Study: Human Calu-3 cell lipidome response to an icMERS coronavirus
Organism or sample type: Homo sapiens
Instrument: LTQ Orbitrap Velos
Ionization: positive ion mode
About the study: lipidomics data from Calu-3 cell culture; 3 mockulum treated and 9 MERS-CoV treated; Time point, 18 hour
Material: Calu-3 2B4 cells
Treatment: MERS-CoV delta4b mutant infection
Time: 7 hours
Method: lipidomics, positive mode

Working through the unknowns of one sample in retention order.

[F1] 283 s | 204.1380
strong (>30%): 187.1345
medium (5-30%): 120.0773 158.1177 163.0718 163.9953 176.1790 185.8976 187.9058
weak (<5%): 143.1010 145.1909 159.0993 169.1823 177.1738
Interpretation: Ion formula probably C13H18NO+. Estimated probability 0.66.
Peak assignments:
- 187.1345 C13H17N+•

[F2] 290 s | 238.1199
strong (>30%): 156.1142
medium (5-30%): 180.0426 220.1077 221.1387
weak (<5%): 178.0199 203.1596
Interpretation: Tentative formulas, best first: C9H21NO4P+ (score 0.29, explains 32%).

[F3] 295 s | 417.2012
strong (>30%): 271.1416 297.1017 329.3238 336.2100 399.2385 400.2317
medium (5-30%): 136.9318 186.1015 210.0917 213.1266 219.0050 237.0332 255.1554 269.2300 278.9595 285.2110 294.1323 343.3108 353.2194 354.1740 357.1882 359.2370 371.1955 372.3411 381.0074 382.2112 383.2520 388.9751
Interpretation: Ion formula probably C22H29N2O6+. Another ion of the same compound would help confirm this.

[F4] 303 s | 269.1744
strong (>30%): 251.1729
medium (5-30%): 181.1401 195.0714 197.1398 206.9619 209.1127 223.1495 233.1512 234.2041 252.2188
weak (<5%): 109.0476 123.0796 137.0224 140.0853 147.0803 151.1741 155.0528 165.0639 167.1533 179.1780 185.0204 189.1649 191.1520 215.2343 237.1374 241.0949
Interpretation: Composition C15H25O4+; not identified further. A better scan would help confirm this. Some main peaks are unassigned, so the spectrum may be mixed.

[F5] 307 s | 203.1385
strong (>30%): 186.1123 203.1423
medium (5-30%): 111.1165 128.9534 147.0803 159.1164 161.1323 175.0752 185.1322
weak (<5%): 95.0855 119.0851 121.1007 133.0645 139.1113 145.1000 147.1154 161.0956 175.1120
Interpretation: Mass differences fit NH3 to 186.1123. Tentative formulas, best first: C9H19N2O3+ (score 0.78, explains 42%). If C9H19N2O3+: fragments: 186.1123 C9H16NO3+, 111.1165 C8H15+.

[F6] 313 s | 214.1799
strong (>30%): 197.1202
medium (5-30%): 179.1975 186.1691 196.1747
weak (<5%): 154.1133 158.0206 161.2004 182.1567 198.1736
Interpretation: Composition C12H24NO2+; not identified further. A better scan would help confirm this. Some main peaks are unassigned, so the spectrum may be mixed.

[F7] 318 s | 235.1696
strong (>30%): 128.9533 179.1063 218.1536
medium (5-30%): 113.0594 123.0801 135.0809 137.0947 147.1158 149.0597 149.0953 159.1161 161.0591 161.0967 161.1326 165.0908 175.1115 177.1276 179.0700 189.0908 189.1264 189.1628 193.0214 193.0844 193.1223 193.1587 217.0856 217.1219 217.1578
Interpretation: Mass differences fit C2H2O to 193.1587, C3H6 to 193.1223, C4H8 to 179.1063. By mass alone: 161.1326 C12H17+, 159.1161 C12H15+, 135.0809 C9H11O+, 123.0801 C8H11O+, 113.0594 C6H9O2+.

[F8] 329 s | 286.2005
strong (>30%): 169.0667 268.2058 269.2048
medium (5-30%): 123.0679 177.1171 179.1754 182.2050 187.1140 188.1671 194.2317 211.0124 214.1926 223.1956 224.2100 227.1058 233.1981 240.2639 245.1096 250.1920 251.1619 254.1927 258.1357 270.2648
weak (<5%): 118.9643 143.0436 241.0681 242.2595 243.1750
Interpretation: Ion formula probably C15H28NO4+. Some main peaks are unassigned, so the spectrum may be mixed.

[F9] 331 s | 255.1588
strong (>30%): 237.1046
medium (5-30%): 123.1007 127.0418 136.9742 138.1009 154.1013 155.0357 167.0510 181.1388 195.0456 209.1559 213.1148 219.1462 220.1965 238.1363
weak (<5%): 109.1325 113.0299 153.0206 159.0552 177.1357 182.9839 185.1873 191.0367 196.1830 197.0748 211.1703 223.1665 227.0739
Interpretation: Ion formula probably C14H23O4+. A better scan would help confirm this. Some main peaks are unassigned, so the spectrum may be mixed.

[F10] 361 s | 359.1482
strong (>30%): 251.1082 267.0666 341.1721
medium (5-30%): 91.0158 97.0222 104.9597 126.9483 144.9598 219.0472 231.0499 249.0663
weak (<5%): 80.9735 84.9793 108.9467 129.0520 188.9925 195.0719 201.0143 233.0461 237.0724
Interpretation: Ion formula probably C20H23O6+. A better scan would help confirm this. Some main peaks are unassigned, so the spectrum may be mixed.

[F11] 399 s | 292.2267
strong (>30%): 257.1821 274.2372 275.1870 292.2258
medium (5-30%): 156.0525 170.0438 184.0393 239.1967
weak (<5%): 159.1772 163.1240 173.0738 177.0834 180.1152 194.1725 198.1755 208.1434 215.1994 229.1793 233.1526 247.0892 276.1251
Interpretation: Ion formula probably C18H30NO2+.

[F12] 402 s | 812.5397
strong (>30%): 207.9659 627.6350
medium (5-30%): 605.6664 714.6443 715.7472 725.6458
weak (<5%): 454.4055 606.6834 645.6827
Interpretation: Ion formula probably C44H79NO10P+. A better scan would help confirm this. Some main peaks are unassigned, so the spectrum may be mixed.

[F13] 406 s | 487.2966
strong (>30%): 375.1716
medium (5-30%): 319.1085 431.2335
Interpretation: Tentatively CC(C)(C)c1cc2c(c(C(C)(C)C)c1)OP(=O)(O)Oc1c(cc(C(C)(C)C)cc1C(C)(C)C)C2 (C29H43O4P, [M+H]+). Estimated probability 0.53.
Possible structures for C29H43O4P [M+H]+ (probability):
- CC(C)(C)c1cc2c(c(C(C)(C)C)c1)OP(=O)(O)Oc1c(cc(C(C)(C)C)cc1C(C)(C)C)C2, p=53%
- CC(C)(C)c1ccc2c(C(C)(C)C)c1Cc1c(C(C)(C)C)ccc(c1C(C)(C)C)OP(=O)(O)O2, p=4%
- COP1(=O)Oc2c(cc(C(C)(C)C)cc2C(C)(C)C)-c2cc(C(C)(C)C)cc(C(C)(C)C)c2O1, p=4%
- CC(C)(C)c1cc2c(c(C(C)(C)C)c1)Cc1c(cc(C(C)(C)C)cc1C(C)(C)C)OP(=O)(O)O2, p=4%
- none of these, p=35%
Peak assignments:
- 319.1085 C17H20O4P+
- 375.1716 C21H28O4P+
- 431.2335 C25H36O4P+

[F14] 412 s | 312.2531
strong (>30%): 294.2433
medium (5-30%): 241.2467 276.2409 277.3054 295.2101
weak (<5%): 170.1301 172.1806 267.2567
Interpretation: Ion formula probably C18H34NO3+. Estimated probability 0.73.
Peak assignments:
- 294.2433 C18H32NO2+

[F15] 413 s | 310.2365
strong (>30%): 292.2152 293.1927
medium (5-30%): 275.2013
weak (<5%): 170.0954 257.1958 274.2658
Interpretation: Composition C18H32NO3+; not identified further. A better scan would help confirm this. Some main peaks are unassigned, so the spectrum may be mixed.

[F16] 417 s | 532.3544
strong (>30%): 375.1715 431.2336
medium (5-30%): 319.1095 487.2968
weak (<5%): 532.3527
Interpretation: Mass differences fit C2H7N to 487.2968. Tentative formulas, best first: C31H51NO4P+ (score 0.21, explains 70%).

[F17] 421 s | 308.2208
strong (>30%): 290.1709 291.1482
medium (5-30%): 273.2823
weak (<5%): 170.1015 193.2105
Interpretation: Composition C18H30NO3+; not identified further. A better scan would help confirm this. Some main peaks are unassigned, so the spectrum may be mixed.

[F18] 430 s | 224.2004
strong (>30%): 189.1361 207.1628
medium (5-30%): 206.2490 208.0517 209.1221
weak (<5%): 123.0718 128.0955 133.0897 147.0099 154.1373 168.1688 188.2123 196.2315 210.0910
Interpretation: Ion formula probably C14H26NO+.

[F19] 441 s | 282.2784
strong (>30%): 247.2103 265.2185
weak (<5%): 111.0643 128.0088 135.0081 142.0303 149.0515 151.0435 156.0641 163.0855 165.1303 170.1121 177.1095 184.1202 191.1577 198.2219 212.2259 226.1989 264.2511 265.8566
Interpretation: Composition C18H36NO+; not identified further. A better scan would help confirm this. Some main peaks are unassigned, so the spectrum may be mixed.
